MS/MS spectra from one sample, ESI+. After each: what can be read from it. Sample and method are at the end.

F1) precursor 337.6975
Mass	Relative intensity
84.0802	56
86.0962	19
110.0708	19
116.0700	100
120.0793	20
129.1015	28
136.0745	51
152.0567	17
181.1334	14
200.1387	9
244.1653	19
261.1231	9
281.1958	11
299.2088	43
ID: Fragments with one fitting formula: 116.0700 C5H10NO2+, 86.0962 C5H12N+, 84.0802 C5H10N+. Eluted at 137 s.

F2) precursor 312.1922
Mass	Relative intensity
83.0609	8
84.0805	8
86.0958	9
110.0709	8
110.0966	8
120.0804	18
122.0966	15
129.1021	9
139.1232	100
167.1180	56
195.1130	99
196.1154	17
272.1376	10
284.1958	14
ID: Neutral losses: CO to 284.1958. Fragments with one fitting formula: 139.1232 C8H15N2+, 122.0966 C8H12N+, 120.0804 C8H10N+, 110.0966 C7H12N+, 86.0958 C5H12N+, 84.0805 C5H10N+, 83.0609 C4H7N2+. Tentative formulas, best first: C15H26N3O4+ 0.42. Eluted at 137 s.

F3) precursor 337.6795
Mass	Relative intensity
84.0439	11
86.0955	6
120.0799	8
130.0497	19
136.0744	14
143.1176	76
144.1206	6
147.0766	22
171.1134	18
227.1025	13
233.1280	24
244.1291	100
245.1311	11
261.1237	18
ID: Fragments with one fitting formula: 130.0497 C5H8NO3+, 86.0955 C5H12N+, 84.0439 C4H6NO+. Eluted at 140 s.

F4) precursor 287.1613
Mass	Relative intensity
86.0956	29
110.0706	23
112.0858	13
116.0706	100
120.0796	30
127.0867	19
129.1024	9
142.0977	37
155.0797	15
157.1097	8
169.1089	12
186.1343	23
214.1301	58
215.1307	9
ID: Fragments with one fitting formula: 116.0706 C5H10NO2+, 86.0956 C5H12N+. Eluted at 140 s.

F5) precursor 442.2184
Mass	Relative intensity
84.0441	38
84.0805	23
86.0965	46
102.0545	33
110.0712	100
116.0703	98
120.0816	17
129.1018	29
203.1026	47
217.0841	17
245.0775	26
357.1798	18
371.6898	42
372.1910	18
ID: Fragments with one fitting formula: 120.0816 C8H10N+, 116.0703 C5H10NO2+, 102.0545 C4H8NO2+, 86.0965 C5H12N+, 84.0805 C5H10N+, 84.0441 C4H6NO+. Tentative formulas, best first: C20H32N3O8+ 0.10. Eluted at 141 s.

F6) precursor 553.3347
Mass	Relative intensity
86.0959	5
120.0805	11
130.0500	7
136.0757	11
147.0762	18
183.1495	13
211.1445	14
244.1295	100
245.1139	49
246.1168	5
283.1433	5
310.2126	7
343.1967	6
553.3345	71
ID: [M+H]+ of C26H44N6O7; a weak lead is CC(C)CC(N)C(=O)N1CCCC1C(=O)NC(C(=O)N1CCCC1C(=O)NC(CCC(N)=O)C(=O)O)C(C)C or something close to it. (p = 0.58). Eluted at 142 s.
Peak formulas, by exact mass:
- 86.0959 = C5H12N+
- 120.0805 = C8H10N+
- 130.0500 = C5H8NO3+
- 136.0757 = C8H10NO+
- 147.0762 = C5H11N2O3+
- 183.1495 = C10H19N2O+
- 211.1445 = C11H19N2O2+
- 244.1295 = C10H18N3O4+
- 283.1433 = C17H19N2O2+
- 310.2126 = C16H28N3O3+
- 343.1967 = C15H27N4O5+
- 553.3345 = precursor
Chance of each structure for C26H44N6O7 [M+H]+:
- 58% CC(C)CC(N)C(=O)N1CCCC1C(=O)NC(C(=O)N1CCCC1C(=O)NC(CCC(N)=O)C(=O)O)C(C)C
- 5% CCC(C)C(N)C(=O)N1CCCC1C(=O)NC(C(=O)N1CCCC1C(=O)NC(CCC(N)=O)C(=O)O)C(C)C (in silico)
- 37% not listed

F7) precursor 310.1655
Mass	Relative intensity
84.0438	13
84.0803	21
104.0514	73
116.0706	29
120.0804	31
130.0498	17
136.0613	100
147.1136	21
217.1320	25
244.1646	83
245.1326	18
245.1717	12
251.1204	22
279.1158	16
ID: Fragments with one fitting formula: 130.0498 C5H8NO3+, 120.0804 C8H10N+, 116.0706 C5H10NO2+, 84.0803 C5H10N+, 84.0438 C4H6NO+. Eluted at 143 s.

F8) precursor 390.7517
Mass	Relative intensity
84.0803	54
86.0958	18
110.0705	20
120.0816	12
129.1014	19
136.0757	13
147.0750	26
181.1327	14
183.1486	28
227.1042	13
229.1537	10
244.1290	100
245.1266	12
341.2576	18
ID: Fragments with one fitting formula: 147.0750 C5H11N2O3+, 120.0816 C8H10N+, 86.0958 C5H12N+, 84.0803 C5H10N+. Eluted at 143 s.

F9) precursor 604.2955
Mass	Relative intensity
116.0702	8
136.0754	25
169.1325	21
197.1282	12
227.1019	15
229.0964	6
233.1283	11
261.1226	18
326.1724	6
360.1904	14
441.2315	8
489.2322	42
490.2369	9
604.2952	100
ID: [M+H]+ of C29H41N5O9; probably beta-casochemotide-1, CC(C)C(NC(=O)C1CCCN1C(=O)C(N)Cc1ccc(O)cc1)C(=O)NC(CCC(=O)O)C(=O)N1CCCC1C(=O)O or a near isomer. Likely class: Polypeptides. (p = 0.70). Eluted at 144 s.
Peak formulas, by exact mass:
- 116.0702 = C5H10NO2+
- 136.0754 = C8H10NO+
- 169.1325 = C9H17N2O+
- 197.1282 = C10H17N2O2+
- 227.1019 = C10H15N2O4+
- 229.0964 = C13H13N2O2+
- 233.1283 = C13H17N2O2+
- 261.1226 = C14H17N2O3+
- 360.1904 = C19H26N3O4+
- 441.2315 = C20H33N4O7+
- 489.2322 = C24H33N4O7+
- 604.2952 = precursor
Chance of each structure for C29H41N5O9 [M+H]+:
- 70% beta-casochemotide-1, CC(C)C(NC(=O)C1CCCN1C(=O)C(N)Cc1ccc(O)cc1)C(=O)NC(CCC(=O)O)C(=O)N1CCCC1C(=O)O
- 30% not listed

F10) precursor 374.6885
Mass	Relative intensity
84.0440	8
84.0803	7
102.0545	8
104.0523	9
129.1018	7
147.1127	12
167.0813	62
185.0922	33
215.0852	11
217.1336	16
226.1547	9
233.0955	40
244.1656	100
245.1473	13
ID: Fragments with one fitting formula: 102.0545 C4H8NO2+, 84.0803 C5H10N+, 84.0440 C4H6NO+. Eluted at 145 s.

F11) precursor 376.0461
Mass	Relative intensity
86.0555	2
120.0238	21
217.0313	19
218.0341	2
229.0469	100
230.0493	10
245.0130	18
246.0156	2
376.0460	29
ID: Tentative formulas, best first: C15H15NNaO7S+ 0.18. Eluted at 156 s.

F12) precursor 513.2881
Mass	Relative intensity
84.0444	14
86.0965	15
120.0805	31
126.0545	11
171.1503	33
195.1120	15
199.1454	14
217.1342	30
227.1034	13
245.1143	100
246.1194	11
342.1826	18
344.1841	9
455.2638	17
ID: Fragments with one fitting formula: 120.0805 C8H10N+, 86.0965 C5H12N+, 84.0444 C4H6NO+. Eluted at 164 s.

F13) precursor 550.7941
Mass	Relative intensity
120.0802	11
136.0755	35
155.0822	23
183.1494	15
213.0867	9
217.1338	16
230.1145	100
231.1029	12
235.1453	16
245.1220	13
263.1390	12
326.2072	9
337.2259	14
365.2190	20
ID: Fragments with one fitting formula: 120.0802 C8H10N+. Eluted at 164 s.

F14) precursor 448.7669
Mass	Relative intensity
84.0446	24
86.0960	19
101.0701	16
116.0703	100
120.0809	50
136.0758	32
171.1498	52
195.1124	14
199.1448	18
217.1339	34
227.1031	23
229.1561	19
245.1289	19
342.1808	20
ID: Fragments with one fitting formula: 171.1498 C9H19N2O+, 120.0809 C8H10N+, 116.0703 C5H10NO2+, 101.0701 C4H9N2O+, 86.0960 C5H12N+, 84.0446 C4H6NO+. Eluted at 165 s.

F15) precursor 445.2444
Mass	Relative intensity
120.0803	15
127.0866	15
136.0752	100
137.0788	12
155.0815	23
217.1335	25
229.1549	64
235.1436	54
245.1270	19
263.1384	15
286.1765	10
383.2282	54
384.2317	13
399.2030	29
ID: Neutral losses: C2H6O to 399.2030. Fragments with one fitting formula: 120.0803 C8H10N+. Eluted at 168 s.

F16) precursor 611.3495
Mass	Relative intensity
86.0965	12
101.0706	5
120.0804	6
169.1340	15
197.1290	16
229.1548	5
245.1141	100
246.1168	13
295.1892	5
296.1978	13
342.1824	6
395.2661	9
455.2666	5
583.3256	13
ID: Fragments with one fitting formula: 169.1340 C9H17N2O+, 120.0804 C8H10N+, 101.0706 C4H9N2O+, 86.0965 C5H12N+. Eluted at 169 s.

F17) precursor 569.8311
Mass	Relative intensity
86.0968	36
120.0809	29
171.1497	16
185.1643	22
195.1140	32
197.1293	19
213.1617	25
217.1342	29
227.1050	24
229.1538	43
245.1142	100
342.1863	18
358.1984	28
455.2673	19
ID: Fragments with one fitting formula: 171.1497 C9H19N2O+, 120.0809 C8H10N+, 86.0968 C5H12N+. Eluted at 171 s.

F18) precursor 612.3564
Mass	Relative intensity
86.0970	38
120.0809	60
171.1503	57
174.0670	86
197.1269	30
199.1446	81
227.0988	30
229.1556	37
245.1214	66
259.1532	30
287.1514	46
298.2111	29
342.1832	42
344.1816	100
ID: Fragments with one fitting formula: 120.0809 C8H10N+, 86.0970 C5H12N+. Eluted at 173 s.

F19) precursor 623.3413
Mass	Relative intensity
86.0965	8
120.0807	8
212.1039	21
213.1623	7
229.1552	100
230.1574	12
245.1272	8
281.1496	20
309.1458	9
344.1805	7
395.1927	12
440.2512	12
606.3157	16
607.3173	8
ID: Ion C29H47N6O9+, likely [M+H]+ of C29H46N6O9; structure open. (p = 0.79). Eluted at 174 s.
Peak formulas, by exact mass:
- 86.0965 = C5H12N+
- 120.0807 = C8H10N+
- 213.1623 = C16H21+
- 229.1552 = C11H21N2O3+
- 245.1272 = C14H17N2O2+
- 344.1805 = C15H26N3O6+
- 395.1927 = C18H27N4O6+
- 606.3157 = C29H44N5O9+

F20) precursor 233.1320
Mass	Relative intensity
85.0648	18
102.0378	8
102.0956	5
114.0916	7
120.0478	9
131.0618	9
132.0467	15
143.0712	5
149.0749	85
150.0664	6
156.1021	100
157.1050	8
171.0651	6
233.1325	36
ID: Ion C10H21N2O2S+, likely [M+H]+ of C10H20N2O2S; structure open. (p = 0.84). Eluted at 174 s.
Peak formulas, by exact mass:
- 85.0648 = C5H9O+
- 102.0378 = C4H8NS+
- 114.0916 = C6H12NO+
- 120.0478 = C4H10NOS+
- 132.0467 = C5H10NOS+
- 149.0749 = C5H13N2OS+
- 156.1021 = C8H14NO2+
- 233.1325 = precursor
Chance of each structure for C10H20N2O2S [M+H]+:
- 13% CC(C)CC(=O)NCCC(=O)NCCS (in silico)
- 87% not listed

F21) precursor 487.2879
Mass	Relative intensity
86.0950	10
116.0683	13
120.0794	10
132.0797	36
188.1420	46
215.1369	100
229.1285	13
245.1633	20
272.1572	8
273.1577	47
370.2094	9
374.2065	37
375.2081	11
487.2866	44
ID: Ion C26H39N4O5+, likely [M+H]+ of C26H38N4O5; structure open. (p = 0.75). Eluted at 177 s.
Peak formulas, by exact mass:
- 86.0950 = C5H12N+
- 120.0794 = C8H10N+
- 132.0797 = C9H10N+
- 188.1420 = C13H18N+
- 215.1369 = C10H19N2O3+
- 229.1285 = C9H17N4O3+
- 245.1633 = C15H21N2O+
- 273.1577 = C16H21N2O2+
- 370.2094 = C21H28N3O3+
- 374.2065 = C20H28N3O4+
- 487.2866 = precursor

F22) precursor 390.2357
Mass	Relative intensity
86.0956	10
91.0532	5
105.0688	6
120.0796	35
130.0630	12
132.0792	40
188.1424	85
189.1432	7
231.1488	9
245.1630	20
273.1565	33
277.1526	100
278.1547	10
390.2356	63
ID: Tentative composition C21H32N3O4+. (p = 0.78). Eluted at 178 s.
Peak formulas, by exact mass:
- 86.0956 = C5H12N+
- 91.0532 = C7H7+
- 105.0688 = C8H9+
- 120.0796 = C8H10N+
- 188.1424 = C13H18N+
- 231.1488 = C14H19N2O+
- 245.1630 = C15H21N2O+
- 277.1526 = C15H21N2O3+
- 390.2356 = precursor

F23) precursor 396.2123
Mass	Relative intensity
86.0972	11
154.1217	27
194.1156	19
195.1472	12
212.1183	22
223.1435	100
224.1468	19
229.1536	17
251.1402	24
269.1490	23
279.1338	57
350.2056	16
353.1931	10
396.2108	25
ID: Ion C19H30N3O6+, likely [M+H]+ of C19H29N3O6; structure open. A better scan would help confirm this. (p = 0.70). Eluted at 181 s.
Peak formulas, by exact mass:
- 86.0972 = C5H12N+
- 154.1217 = C9H16NO+
- 194.1156 = C11H16NO2+
- 212.1183 = C13H14N3+
- 223.1435 = C12H19N2O2+
- 229.1536 = C11H21N2O3+
- 251.1402 = C13H19N2O3+
- 269.1490 = C13H21N2O4+
- 279.1338 = C14H19N2O4+
- 350.2056 = C18H28N3O4+
- 396.2108 = precursor

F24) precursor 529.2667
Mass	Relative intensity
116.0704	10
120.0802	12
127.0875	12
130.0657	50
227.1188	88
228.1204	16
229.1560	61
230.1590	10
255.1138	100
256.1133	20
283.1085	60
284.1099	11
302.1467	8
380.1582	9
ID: Tentative composition C27H37N4O7+. This ion alone may not settle the call. (p = 0.83). Eluted at 182 s.
Peak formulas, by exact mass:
- 116.0704 = C5H10NO2+
- 120.0802 = C8H10N+
- 127.0875 = C6H11N2O+
- 130.0657 = C9H8N+
- 227.1188 = C14H15N2O+
- 229.1560 = C14H19N3+•
- 255.1138 = C15H15N2O2+
- 283.1085 = C16H15N2O3+
- 380.1582 = C21H22N3O4+

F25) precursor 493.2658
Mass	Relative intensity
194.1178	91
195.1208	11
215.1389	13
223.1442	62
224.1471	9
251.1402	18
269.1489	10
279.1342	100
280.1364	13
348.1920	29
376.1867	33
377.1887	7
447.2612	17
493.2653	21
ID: Ion C24H37N4O7+, likely [M+H]+ of C24H36N4O7; structure open. (p = 0.87). Eluted at 183 s.
Peak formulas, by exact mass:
- 194.1178 = C11H16NO2+
- 215.1389 = C10H19N2O3+
- 223.1442 = C12H19N2O2+
- 251.1402 = C13H19N2O3+
- 269.1489 = C13H21N2O4+
- 279.1342 = C14H19N2O4+
- 348.1920 = C18H26N3O4+
- 376.1867 = C19H26N3O5+
- 447.2612 = C23H35N4O5+
- 493.2653 = precursor

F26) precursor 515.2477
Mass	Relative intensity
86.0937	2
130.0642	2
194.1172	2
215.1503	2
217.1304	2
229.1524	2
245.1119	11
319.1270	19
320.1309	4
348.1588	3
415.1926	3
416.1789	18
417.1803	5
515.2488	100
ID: Ion C24H36N4NaO7+, likely [M+Na]+ of C24H36N4O7; structure open. This ion alone may not settle the call. (p = 0.80). Eluted at 183 s.
Peak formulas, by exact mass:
- 130.0642 = C9H8N+
- 194.1172 = C11H16NO2+
- 415.1926 = C19H28N4NaO5+
- 515.2488 = precursor

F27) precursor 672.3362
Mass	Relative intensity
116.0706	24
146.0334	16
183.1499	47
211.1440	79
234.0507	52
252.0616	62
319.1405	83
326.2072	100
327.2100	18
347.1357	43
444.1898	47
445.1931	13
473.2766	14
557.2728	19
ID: Fragments with one fitting formula: 116.0706 C5H10NO2+. Eluted at 184 s.

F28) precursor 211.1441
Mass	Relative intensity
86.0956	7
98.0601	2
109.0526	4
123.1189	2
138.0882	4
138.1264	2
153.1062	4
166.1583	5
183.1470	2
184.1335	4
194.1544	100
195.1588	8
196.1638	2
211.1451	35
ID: Composition C11H19N2O2+; not identified further. A better scan would help confirm this. Some main peaks are unassigned, so the spectrum may be mixed. Eluted at 184 s.

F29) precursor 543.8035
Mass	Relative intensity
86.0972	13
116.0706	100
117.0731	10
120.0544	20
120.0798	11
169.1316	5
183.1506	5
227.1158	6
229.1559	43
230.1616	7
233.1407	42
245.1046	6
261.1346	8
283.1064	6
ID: Fragments with one fitting formula: 116.0706 C5H10NO2+, 86.0972 C5H12N+. Eluted at 184 s.

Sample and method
Source given for the study: Homo sapiens
Instrument: maXis
Preparation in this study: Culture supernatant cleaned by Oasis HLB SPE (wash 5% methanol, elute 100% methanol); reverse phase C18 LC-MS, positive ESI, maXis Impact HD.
Medium: tryptic soy broth
Method: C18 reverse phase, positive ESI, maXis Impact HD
Extract: SPE, 100% methanol elution
Setting: anaerobic
Material: culture supernatant
Strain: Bacteroides dorei CL03T12C01
Dataset: HMP cultures full set
Tags: bacteria, cultures, gut
Repository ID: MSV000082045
